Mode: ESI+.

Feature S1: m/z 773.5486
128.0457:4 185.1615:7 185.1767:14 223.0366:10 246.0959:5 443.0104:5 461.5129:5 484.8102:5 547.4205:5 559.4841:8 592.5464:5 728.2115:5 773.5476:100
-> Ion formula probably C51H74NaO4+. This ion alone may not settle the call. Elutes at 1488 s.

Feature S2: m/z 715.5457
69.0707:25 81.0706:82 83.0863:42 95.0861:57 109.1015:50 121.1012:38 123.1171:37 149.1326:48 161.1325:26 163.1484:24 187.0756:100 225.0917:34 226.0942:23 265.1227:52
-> Ion formula probably C51H71O2+. Elutes at 1489 s.
Peak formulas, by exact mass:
- 69.0707 C5H9+
- 81.0706 C6H9+
- 83.0863 C6H11+
- 95.0861 C7H11+
- 109.1015 C8H13+
- 121.1012 C9H13+
- 123.1171 C9H15+
- 149.1326 C11H17+
- 161.1325 C12H17+
- 163.1484 C12H19+
- 187.0756 C12H11O2+
- 225.0917 C15H13O2+
- 265.1227 C18H17O2+

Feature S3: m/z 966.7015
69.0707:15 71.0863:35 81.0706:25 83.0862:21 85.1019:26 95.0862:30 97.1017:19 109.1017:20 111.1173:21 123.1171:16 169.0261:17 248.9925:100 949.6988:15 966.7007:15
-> Fragments with one fitting formula: 123.1171 C9H15+, 111.1173 C8H15+, 109.1017 C8H13+, 97.1017 C7H13+, 95.0862 C7H11+, 85.1019 C6H13+, 83.0862 C6H11+, 81.0706 C6H9+, 71.0863 C5H11+. No confident formula. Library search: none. Elutes at 1490 s.

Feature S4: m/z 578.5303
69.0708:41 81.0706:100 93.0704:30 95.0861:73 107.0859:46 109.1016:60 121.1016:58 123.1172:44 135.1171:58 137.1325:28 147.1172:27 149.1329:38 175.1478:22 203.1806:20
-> Ion formula probably C40H68NO+. Elutes at 1493 s.
Peak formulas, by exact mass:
- 69.0708 C5H9+
- 81.0706 C6H9+
- 93.0704 C7H9+
- 95.0861 C7H11+
- 107.0859 C8H11+
- 109.1016 C8H13+
- 121.1016 C9H13+
- 123.1172 C9H15+
- 135.1171 C10H15+
- 137.1325 C10H17+
- 147.1172 C11H15+
- 149.1329 C11H17+
- 203.1806 C15H23+

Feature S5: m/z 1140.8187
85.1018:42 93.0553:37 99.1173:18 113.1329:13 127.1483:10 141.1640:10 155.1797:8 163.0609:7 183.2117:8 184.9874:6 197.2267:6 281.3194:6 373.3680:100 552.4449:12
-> Fragments with one fitting formula: 163.0609 C6H11O5+, 155.1797 C11H23+, 141.1640 C10H21+, 127.1483 C9H19+, 113.1329 C8H17+, 99.1173 C7H15+, 93.0553 C3H9O3+, 85.1018 C6H13+. No confident formula. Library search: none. Elutes at 1493 s.

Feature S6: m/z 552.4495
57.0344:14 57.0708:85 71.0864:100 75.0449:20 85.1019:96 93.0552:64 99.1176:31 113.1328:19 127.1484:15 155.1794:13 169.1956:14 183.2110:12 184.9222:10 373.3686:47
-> Probably MGMG O-20:0, C29H58O8, as [M+NH4]+. Elutes at 1493 s.
Peak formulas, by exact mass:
- 57.0344 C3H5O+
- 57.0708 C4H9+
- 71.0864 C5H11+
- 75.0449 C3H7O2+
- 85.1019 C6H13+
- 93.0552 C3H9O3+
- 99.1176 C7H15+
- 113.1328 C8H17+
- 127.1484 C9H19+
- 155.1794 C11H23+
- 169.1956 C12H25+
- 183.2110 C13H27+
- 373.3686 C23H49O3+

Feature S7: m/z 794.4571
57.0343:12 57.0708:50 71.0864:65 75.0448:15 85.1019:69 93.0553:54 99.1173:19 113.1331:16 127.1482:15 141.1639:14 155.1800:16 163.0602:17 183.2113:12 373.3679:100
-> Fragments with one fitting formula: 155.1800 C11H23+, 127.1482 C9H19+, 113.1331 C8H17+, 99.1173 C7H15+, 93.0553 C3H9O3+, 85.1019 C6H13+, 75.0448 C3H7O2+. No confident formula. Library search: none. Elutes at 1495 s.

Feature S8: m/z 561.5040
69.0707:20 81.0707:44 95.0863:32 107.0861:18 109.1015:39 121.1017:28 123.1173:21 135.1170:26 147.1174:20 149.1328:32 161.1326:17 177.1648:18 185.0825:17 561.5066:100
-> Ion formula probably C40H65O+. Elutes at 1496 s.
Possible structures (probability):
- CC(C)=CCCC(C)=CCCC(C)=CCCC(C)=CC=CC=C(C)CCC=C(C)CCC1=C(C)CCC(O)C1(C)C as [M+H]+, p=0.07
- CC(=CCO)CCC=C(C)CCC=C(C)CCC=C(C)CCC=C(C)CCC=C(C)CCC=C(C)CCC1OC1(C)C as [M+H-H2O]+, p=0.04
- not listed, p=0.89
Peak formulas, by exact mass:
- 69.0707 C5H9+
- 81.0707 C6H9+
- 95.0863 C7H11+
- 107.0861 C8H11+
- 109.1015 C8H13+
- 121.1017 C9H13+
- 123.1173 C9H15+
- 135.1170 C10H15+
- 147.1174 C11H15+
- 149.1328 C11H17+
- 161.1326 C12H17+
- 177.1648 C13H21+
- 561.5066 precursor

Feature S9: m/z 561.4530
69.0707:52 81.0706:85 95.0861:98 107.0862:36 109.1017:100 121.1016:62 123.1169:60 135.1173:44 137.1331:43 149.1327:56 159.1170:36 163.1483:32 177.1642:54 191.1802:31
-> C35H61O5+; most likely C35H60O5 as [M+H]+. No structure assigned. Elutes at 1497 s.
Peak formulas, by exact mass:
- 69.0707 C5H9+
- 81.0706 C6H9+
- 95.0861 C7H11+
- 107.0862 C8H11+
- 109.1017 C8H13+
- 121.1016 C9H13+
- 123.1169 C9H15+
- 135.1173 C10H15+
- 137.1331 C10H17+
- 149.1327 C11H17+
- 159.1170 C12H15+
- 163.1483 C12H19+
- 177.1642 C13H21+
- 191.1802 C14H23+

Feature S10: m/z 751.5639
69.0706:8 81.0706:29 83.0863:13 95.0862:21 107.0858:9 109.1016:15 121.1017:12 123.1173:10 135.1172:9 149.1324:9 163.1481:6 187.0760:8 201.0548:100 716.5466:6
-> Fragments with one fitting formula: 135.1172 C10H15+, 123.1173 C9H15+, 121.1017 C9H13+, 109.1016 C8H13+, 107.0858 C8H11+, 95.0862 C7H11+, 83.0863 C6H11+, 81.0706 C6H9+, 69.0706 C5H9+. No confident formula. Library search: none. Elutes at 1497 s.

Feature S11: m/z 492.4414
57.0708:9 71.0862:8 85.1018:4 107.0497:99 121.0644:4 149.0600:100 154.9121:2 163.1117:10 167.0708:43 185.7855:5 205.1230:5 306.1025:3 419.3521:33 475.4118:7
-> [M+NH4]+ of C31H54O3; a weak lead is octadecyl 3-(3-tert-butyl-4-hydroxyphenyl)propanoate, CCCCCCCCCCCCCCCCCCOC(=O)CCc1ccc(O)c(C(C)(C)C)c1 or something close to it. Elutes at 1501 s.
Possible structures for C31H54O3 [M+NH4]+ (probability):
- octadecyl 3-(3-tert-butyl-4-hydroxyphenyl)propanoate, CCCCCCCCCCCCCCCCCCOC(=O)CCc1ccc(O)c(C(C)(C)C)c1, p=0.41
- tetradecyl 3-(3,5-ditert-butyl-4-hydroxyphenyl)propanoate, CCCCCCCCCCCCCCOC(=O)CCc1cc(C(C)(C)C)c(O)c(C(C)(C)C)c1, p=0.04
- not listed, p=0.55
Peak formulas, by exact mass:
- 57.0708 C4H9+
- 71.0862 C5H11+
- 107.0497 C7H7O+
- 149.0600 C9H9O2+
- 163.1117 C11H15O+
- 167.0708 C9H11O3+
- 205.1230 C13H17O2+

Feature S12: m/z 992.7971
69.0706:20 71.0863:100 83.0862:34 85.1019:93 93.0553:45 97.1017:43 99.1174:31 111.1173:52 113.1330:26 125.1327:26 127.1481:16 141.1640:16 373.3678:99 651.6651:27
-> Fragments with one fitting formula: 141.1640 C10H21+, 125.1327 C9H17+, 113.1330 C8H17+, 111.1173 C8H15+, 99.1174 C7H15+, 97.1017 C7H13+, 93.0553 C3H9O3+, 85.1019 C6H13+, 83.0862 C6H11+, 71.0863 C5H11+, 69.0706 C5H9+. No confident formula. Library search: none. Elutes at 1508 s.

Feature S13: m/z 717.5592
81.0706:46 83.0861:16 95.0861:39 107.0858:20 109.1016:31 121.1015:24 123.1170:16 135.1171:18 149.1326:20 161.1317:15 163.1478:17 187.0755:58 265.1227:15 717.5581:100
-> Fragments with one fitting formula: 135.1171 C10H15+, 123.1170 C9H15+, 121.1015 C9H13+, 109.1016 C8H13+, 107.0858 C8H11+, 95.0861 C7H11+, 83.0861 C6H11+, 81.0706 C6H9+. No confident formula. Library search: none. Elutes at 1508 s.

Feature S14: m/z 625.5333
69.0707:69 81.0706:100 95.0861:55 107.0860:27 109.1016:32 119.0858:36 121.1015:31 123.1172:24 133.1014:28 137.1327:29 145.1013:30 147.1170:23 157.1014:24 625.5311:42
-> Ion formula probably C45H69O+. Elutes at 1508 s.
Peak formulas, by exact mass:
- 69.0707 C5H9+
- 81.0706 C6H9+
- 95.0861 C7H11+
- 107.0860 C8H11+
- 109.1016 C8H13+
- 119.0858 C9H11+
- 121.1015 C9H13+
- 123.1172 C9H15+
- 133.1014 C10H13+
- 137.1327 C10H17+
- 145.1013 C11H13+
- 147.1170 C11H15+
- 157.1014 C12H13+
- 625.5311 precursor

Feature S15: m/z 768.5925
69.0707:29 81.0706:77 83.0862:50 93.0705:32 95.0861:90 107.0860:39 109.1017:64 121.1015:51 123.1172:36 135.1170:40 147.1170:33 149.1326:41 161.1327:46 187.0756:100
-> C51H78NO4+; most likely C51H74O4 as [M+NH4]+. No structure assigned. Elutes at 1509 s.
Peak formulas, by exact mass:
- 69.0707 C5H9+
- 81.0706 C6H9+
- 83.0862 C6H11+
- 93.0705 C7H9+
- 95.0861 C7H11+
- 107.0860 C8H11+
- 109.1017 C8H13+
- 121.1015 C9H13+
- 123.1172 C9H15+
- 135.1170 C10H15+
- 147.1170 C11H15+
- 149.1326 C11H17+
- 161.1327 C12H17+
- 187.0756 C12H11O2+

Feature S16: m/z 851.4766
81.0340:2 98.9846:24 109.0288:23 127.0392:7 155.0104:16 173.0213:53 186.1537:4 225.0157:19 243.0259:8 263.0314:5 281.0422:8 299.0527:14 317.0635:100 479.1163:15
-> Fragments with one fitting formula: 127.0392 C6H7O3+, 109.0288 C6H5O2+. No confident formula. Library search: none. Elutes at 1510 s.

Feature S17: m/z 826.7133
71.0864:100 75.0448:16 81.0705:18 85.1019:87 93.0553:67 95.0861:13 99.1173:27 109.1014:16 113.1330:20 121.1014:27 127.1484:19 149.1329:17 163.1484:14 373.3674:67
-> Ion formula probably C49H96NO8+. Elutes at 1513 s.
Peak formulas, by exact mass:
- 71.0864 C5H11+
- 75.0448 C3H7O2+
- 81.0705 C6H9+
- 85.1019 C6H13+
- 93.0553 C3H9O3+
- 95.0861 C7H11+
- 99.1173 C7H15+
- 109.1014 C8H13+
- 113.1330 C8H17+
- 121.1014 C9H13+
- 127.1484 C9H19+
- 149.1329 C11H17+
- 163.1484 C12H19+

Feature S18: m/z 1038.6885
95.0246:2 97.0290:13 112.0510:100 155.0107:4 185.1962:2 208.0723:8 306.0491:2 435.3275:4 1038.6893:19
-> [M+H]+ of C52H101N3O13P2; a weak lead is CDP-2,3-bis-O-(phytanyl)-glycerol, CC(C)CCCC(C)CCCC(C)CCCC(C)CCOCC(COP(=O)(O)OP(=O)(O)OCC1OC(n2ccc(N)nc2=O)C(O)C1O)OCCC(C)CCCC(C)CCCC(C)CCCC(C)C or something close to it. Elutes at 1514 s.
Possible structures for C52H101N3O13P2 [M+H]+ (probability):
- CDP-2,3-bis-O-(phytanyl)-glycerol, CC(C)CCCC(C)CCCC(C)CCCC(C)CCOCC(COP(=O)(O)OP(=O)(O)OCC1OC(n2ccc(N)nc2=O)C(O)C1O)OCCC(C)CCCC(C)CCCC(C)CCCC(C)C, p=0.30
- not listed, p=0.70
Peak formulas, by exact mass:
- 97.0290 C5H5O2+
- 112.0510 C4H6N3O+
- 208.0723 C9H10N3O3+
- 1038.6893 precursor

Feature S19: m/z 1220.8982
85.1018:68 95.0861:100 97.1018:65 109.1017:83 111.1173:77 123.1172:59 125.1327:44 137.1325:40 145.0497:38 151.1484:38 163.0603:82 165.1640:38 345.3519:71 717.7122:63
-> Fragments with one fitting formula: 151.1484 C11H19+, 125.1327 C9H17+, 123.1172 C9H15+, 111.1173 C8H15+, 109.1017 C8H13+, 97.1018 C7H13+, 95.0861 C7H11+, 85.1018 C6H13+. No confident formula. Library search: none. Elutes at 1515 s.

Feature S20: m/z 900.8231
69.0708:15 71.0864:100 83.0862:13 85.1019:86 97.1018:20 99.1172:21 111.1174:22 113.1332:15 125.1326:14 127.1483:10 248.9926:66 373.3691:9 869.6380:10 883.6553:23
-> Fragments with one fitting formula: 127.1483 C9H19+, 125.1326 C9H17+, 113.1332 C8H17+, 111.1174 C8H15+, 99.1172 C7H15+, 97.1018 C7H13+, 85.1019 C6H13+, 83.0862 C6H11+. No confident formula. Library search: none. Elutes at 1515 s.

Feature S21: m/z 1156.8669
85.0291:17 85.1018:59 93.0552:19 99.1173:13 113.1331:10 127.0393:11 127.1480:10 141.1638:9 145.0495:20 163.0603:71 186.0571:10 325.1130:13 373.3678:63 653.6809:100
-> C61H122NO18+; most likely C61H118O18 as [M+NH4]+. No structure assigned. Elutes at 1516 s.
Possible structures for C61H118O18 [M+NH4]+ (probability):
- CC(C)CCCC(C)CCCC(C)CCCC(C)CCOCC(COC1OC(CO)C(OC2OC(CO)C(OC3OC(CO)C(O)C(O)C3O)C(O)C2O)C(O)C1O)OCCC(C)CCCC(C)CCCC(C)CCCC(C)C, p=0.08
- CC(C)CCCC(C)CCCC(C)CCCC(C)CCOCC(COC1OC(CO)C(O)C(O)C1OC1OC(COC2OC(CO)C(O)C(O)C2O)C(O)C(O)C1O)OCCC(C)CCCC(C)CCCC(C)CCCC(C)C, p=0.08
- CC(C)CCCC(C)CCCC(C)CCCC(C)CCOCC(COC1OC(COC2OC(COC3OC(CO)C(O)C(O)C3O)C(O)C(O)C2O)C(O)C(O)C1O)OCCC(C)CCCC(C)CCCC(C)CCCC(C)C, p=0.08
- CC(C)CCCC(C)CCCC(C)CCCC(C)CCOCC(COCCC(C)CCCC(C)CCCC(C)CCCC(C)C)OC1OC(CO)C(OC2OC(CO)C(OC3OC(CO)C(O)C(O)C3O)C(O)C2O)C(O)C1O, p=0.04
- CC(C)CCCC(C)CCCC(C)CCCC(C)CCOCC(COCCC(C)CCCC(C)CCCC(C)CCCC(C)C)OC1OC(CO)C(OC2OC(CO)C(O)(C3OC(CO)C(O)C(O)C3O)C(O)C2O)C(O)C1O, p=0.04
- not listed, p=0.68
Peak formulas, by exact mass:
- 85.0291 C4H5O2+
- 85.1018 C6H13+
- 93.0552 C3H9O3+
- 99.1173 C7H15+
- 113.1331 C8H17+
- 127.0393 C6H7O3+
- 127.1480 C9H19+
- 141.1638 C10H21+
- 145.0495 C6H9O4+
- 163.0603 C6H11O5+

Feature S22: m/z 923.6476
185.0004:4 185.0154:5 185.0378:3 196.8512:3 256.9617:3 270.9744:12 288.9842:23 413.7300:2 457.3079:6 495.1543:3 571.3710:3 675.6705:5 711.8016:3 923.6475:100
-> Ion formula C47H98NaO11P2+; adduct and structure open. A better scan would help confirm this. Elutes at 1518 s.

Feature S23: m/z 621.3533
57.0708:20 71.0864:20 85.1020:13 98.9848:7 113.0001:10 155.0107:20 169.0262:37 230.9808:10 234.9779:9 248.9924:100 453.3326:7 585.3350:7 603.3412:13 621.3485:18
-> C27H59O11P2+; most likely C27H58O11P2 as [M+H]+. No structure assigned. Elutes at 1518 s.

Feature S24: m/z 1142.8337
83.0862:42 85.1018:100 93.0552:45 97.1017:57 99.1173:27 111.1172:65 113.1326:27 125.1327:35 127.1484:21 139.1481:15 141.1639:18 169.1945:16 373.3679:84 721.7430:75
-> Fragments with one fitting formula: 127.1484 C9H19+, 125.1327 C9H17+, 113.1326 C8H17+, 111.1172 C8H15+, 99.1173 C7H15+, 97.1017 C7H13+, 93.0552 C3H9O3+, 85.1018 C6H13+, 83.0862 C6H11+. No confident formula. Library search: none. Elutes at 1519 s.

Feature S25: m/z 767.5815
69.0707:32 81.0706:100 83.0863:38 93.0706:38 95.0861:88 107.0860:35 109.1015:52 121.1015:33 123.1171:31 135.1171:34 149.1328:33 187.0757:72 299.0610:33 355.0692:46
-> Ion formula C51H76NO4+; adduct and structure open. Class: Prenol lipids. The selected precursor is its M+1 isotope peak. Elutes at 1519 s.

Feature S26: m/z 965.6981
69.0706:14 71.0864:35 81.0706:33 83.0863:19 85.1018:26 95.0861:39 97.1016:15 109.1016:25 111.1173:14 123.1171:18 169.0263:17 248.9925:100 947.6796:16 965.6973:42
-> Fragments with one fitting formula: 123.1171 C9H15+, 111.1173 C8H15+, 109.1016 C8H13+, 97.1016 C7H13+, 95.0861 C7H11+, 85.1018 C6H13+, 83.0863 C6H11+, 81.0706 C6H9+, 69.0706 C5H9+. No confident formula. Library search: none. Elutes at 1520 s.

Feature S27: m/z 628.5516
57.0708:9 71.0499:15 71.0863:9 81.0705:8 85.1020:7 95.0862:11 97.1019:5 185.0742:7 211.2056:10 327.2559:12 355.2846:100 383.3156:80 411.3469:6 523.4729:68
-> Ion formula C37H74NO6+; adduct and structure open. Elutes at 1521 s.

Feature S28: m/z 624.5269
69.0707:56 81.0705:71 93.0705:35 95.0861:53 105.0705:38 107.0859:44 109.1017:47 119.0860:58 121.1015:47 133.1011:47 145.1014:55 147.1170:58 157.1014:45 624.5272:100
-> Fragments with one fitting formula: 145.1014 C11H13+, 121.1015 C9H13+, 119.0860 C9H11+, 109.1017 C8H13+, 107.0859 C8H11+, 105.0705 C8H9+, 95.0861 C7H11+, 93.0705 C7H9+, 81.0705 C6H9+. No confident formula. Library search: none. Elutes at 1524 s.

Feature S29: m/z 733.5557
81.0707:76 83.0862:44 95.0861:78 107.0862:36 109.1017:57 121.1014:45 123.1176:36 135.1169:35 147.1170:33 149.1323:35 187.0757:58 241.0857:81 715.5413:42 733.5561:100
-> Ion formula probably C51H73O3+. Elutes at 1525 s.
Peak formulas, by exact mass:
- 81.0707 C6H9+
- 83.0862 C6H11+
- 95.0861 C7H11+
- 107.0862 C8H11+
- 109.1017 C8H13+
- 121.1014 C9H13+
- 123.1176 C9H15+
- 135.1169 C10H15+
- 147.1170 C11H15+
- 149.1323 C11H17+
- 187.0757 C12H11O2+
- 733.5561 precursor

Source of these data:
Organism: Halapricum desulfurican
Instrument: Q Exactive
Strain: HSR12-1
Material: archaeal cells, intact polar lipids
Data set: Lipidome of archaea From Hypersaline Lakes1
Tags: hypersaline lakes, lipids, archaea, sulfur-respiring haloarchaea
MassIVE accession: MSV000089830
